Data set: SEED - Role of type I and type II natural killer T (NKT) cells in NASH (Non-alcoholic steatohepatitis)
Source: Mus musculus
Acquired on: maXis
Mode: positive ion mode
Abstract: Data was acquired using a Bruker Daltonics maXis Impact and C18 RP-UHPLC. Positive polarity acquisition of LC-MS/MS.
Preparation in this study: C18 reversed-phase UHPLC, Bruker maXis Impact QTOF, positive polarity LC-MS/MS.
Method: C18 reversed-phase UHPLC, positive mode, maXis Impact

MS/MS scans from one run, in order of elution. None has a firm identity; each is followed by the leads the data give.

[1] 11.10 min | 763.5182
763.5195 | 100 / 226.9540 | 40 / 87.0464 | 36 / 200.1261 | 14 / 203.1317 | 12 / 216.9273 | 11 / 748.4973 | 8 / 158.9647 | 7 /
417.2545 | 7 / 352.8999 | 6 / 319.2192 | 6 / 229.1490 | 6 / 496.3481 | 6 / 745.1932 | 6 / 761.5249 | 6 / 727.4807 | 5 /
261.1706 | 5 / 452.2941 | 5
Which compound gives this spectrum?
No confident formula. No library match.

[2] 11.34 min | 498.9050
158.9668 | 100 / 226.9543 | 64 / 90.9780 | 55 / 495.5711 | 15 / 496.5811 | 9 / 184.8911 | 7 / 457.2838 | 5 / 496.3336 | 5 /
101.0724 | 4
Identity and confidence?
Likely salt cluster ion: C7H3O10F6Na6+.

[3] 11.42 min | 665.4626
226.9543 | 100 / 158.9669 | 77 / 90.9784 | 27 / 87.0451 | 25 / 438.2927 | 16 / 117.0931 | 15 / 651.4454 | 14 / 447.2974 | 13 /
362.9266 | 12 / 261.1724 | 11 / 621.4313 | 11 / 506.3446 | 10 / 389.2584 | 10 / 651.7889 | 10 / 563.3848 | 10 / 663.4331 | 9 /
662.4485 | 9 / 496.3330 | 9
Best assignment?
Low-mass fragments fit 117.0931 C6H13O2+, 87.0451 C4H7O2+. No confident formula. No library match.

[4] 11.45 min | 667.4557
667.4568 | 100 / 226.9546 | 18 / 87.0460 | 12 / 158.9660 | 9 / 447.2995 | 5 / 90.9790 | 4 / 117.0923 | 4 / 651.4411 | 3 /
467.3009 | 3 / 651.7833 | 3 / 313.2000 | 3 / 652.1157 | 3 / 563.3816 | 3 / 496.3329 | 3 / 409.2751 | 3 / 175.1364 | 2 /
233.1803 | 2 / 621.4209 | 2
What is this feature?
Low-mass fragments fit 87.0460 C4H7O2+. No confident formula. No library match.

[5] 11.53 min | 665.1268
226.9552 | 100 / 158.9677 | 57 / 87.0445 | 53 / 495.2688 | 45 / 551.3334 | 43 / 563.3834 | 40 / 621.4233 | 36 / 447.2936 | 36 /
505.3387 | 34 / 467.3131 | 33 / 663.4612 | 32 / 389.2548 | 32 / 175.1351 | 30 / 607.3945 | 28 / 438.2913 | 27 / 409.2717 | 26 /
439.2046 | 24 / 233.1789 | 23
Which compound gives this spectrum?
Low-mass fragments fit 87.0445 C4H7O2+. No confident formula. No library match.

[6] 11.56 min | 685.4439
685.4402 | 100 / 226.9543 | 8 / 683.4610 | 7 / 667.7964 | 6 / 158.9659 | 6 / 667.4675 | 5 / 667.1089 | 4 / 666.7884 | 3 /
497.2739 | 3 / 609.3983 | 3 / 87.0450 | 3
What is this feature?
Best ion formula, uncertain: C42H63NaO4P+. This ion alone may not settle the call.

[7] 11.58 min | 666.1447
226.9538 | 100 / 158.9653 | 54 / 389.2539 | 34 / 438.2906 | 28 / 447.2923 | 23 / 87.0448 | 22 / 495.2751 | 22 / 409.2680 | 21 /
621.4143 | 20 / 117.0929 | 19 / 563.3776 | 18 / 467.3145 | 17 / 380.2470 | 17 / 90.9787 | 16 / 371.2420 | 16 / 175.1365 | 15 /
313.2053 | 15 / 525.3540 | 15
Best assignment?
Low-mass fragments fit 117.0929 C6H13O2+, 87.0448 C4H7O2+. No confident formula. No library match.

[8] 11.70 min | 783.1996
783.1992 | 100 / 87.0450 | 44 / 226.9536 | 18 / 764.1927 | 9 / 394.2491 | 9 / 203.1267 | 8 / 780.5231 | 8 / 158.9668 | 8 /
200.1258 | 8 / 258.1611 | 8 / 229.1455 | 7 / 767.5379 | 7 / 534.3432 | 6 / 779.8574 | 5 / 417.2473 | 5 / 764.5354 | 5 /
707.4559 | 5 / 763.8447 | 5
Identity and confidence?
Low-mass fragments fit 87.0450 C4H7O2+. No confident formula. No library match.

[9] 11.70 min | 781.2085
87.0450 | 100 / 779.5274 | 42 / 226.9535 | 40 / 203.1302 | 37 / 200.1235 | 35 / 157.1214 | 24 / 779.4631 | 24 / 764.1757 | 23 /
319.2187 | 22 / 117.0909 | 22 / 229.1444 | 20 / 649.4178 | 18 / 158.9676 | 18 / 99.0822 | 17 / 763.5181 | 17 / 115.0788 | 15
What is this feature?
Low-mass fragments fit 99.0822 C6H11O+, 87.0450 C4H7O2+. No confident formula. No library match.

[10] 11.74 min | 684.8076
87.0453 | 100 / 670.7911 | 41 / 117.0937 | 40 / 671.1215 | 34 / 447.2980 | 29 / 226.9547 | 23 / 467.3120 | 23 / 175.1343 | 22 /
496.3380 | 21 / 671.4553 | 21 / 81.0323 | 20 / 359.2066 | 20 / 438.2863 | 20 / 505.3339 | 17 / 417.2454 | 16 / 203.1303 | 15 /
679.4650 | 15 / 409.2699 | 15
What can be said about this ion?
Likely inorganic or metal-containing ion. A better scan would help confirm this.

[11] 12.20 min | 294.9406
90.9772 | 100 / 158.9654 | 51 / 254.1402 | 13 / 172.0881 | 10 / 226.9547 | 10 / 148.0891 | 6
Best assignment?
Likely inorganic or metal-containing ion.

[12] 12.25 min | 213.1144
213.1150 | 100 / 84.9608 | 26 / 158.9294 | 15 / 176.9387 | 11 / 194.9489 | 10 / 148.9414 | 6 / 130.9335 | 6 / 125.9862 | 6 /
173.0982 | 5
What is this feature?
Best ion formula, uncertain: C12H13N4+. A better scan would help confirm this.

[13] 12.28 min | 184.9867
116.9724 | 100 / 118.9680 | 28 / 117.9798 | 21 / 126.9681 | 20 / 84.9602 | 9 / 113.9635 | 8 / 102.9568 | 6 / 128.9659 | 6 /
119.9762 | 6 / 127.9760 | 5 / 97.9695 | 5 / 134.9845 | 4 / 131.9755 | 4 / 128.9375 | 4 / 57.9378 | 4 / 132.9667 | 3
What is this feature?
Likely inorganic or metal-containing ion.

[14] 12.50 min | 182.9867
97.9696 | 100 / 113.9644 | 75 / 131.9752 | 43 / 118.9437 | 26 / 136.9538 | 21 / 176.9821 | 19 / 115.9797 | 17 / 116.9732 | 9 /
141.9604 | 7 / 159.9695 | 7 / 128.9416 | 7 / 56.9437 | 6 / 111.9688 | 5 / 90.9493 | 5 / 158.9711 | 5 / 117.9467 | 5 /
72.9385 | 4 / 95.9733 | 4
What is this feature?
Likely inorganic or metal-containing ion.
